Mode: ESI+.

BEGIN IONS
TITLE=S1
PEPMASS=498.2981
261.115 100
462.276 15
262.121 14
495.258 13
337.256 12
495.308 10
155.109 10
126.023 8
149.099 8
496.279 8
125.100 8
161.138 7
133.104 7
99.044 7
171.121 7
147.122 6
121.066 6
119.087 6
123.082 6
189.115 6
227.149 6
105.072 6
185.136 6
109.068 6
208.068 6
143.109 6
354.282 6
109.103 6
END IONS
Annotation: Neutral losses: 2 H2O to 462.276. Small ions: 121.066 C8H9O+. Retention 4.4 min.

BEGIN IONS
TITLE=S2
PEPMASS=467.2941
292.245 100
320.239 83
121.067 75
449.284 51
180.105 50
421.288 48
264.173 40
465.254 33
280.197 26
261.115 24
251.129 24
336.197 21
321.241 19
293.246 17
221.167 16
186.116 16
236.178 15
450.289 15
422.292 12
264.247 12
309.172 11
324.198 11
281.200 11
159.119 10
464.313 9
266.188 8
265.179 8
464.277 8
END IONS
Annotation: Neutral losses: H2O to 449.284, CH2O2 to 421.288. Retention 4.5 min.

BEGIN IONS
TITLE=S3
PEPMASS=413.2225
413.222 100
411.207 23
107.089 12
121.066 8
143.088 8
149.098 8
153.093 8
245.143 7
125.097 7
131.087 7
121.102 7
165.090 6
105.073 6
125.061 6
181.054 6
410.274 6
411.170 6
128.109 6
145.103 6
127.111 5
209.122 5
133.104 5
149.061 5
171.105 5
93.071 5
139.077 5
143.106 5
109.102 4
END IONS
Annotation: Small ions: 125.097 C8H13O+, 121.102 C9H13+, 121.066 C8H9O+. Retention 4.4 min.

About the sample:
Source: Homo sapiens
MS platform: maXis
Study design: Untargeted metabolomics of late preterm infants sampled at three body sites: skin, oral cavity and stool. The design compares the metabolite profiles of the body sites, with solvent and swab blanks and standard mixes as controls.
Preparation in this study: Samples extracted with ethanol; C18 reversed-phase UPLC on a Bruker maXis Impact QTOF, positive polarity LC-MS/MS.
Clinical group: healthy late preterm infant
Material: feces
Method: C18 RP-UPLC maXis Impact positive mode
